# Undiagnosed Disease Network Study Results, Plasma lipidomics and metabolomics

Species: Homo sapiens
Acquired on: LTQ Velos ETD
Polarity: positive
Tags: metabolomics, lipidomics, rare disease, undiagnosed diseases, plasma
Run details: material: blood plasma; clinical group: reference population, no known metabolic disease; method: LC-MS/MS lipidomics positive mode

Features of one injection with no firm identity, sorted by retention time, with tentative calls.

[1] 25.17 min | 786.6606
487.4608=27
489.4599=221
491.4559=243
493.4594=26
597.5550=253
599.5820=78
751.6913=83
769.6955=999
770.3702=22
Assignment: The ion is C49H88NO6+. A better scan would help confirm this. Much of the strong signal is not assigned to this ion.

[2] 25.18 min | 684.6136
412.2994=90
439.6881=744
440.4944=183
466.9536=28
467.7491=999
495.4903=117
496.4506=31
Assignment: The ion is C41H82NO6+. A better scan would help confirm this. Much of the strong signal is not assigned to this ion.

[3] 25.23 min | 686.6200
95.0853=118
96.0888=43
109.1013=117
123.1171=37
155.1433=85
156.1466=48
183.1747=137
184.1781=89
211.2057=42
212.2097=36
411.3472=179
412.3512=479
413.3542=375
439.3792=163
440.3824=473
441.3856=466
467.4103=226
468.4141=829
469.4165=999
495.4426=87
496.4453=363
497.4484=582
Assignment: Best ion formula, uncertain: C41H82NO6+. The selected precursor is its M+2 isotope peak.

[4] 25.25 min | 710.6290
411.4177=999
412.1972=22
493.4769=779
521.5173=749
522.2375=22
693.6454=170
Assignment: The ion is C43H84NO6+. A better scan would help confirm this.

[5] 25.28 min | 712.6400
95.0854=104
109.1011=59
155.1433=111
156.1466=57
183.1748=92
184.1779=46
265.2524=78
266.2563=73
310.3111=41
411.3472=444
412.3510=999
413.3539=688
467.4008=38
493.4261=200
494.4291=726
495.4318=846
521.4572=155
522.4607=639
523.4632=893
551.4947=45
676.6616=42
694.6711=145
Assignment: Small ions: 155.1433 C10H19O+, 109.1011 C8H13+, 95.0854 C7H11+.

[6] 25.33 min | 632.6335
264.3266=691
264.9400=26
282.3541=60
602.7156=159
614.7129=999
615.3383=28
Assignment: Best ion formula, uncertain: C42H82NO2+. A better scan would help confirm this. Much of the strong signal is not assigned to this ion.

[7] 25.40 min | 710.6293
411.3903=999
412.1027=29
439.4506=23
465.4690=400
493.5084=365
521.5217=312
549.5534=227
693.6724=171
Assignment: The ion is C43H84NO6+. A better scan would help confirm this.

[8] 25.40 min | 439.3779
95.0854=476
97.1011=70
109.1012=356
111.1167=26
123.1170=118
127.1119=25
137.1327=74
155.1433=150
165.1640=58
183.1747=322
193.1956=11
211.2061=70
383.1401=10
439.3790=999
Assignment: Best ion formula, uncertain: C27H51O4+. Class: Glycerolipids. (p = 0.80).
Peak assignments: 95.0854 = C7H11+ | 97.1011 = C7H13+ | 109.1012 = C8H13+ | 111.1167 = C8H15+ | 123.1170 = C9H15+ | 127.1119 = C8H15O+ | 137.1327 = C10H17+ | 155.1433 = C10H19O+ | 165.1640 = C12H21+ | 183.1747 = C12H23O+ | 211.2061 = C14H27O+ | 439.3790 = precursor
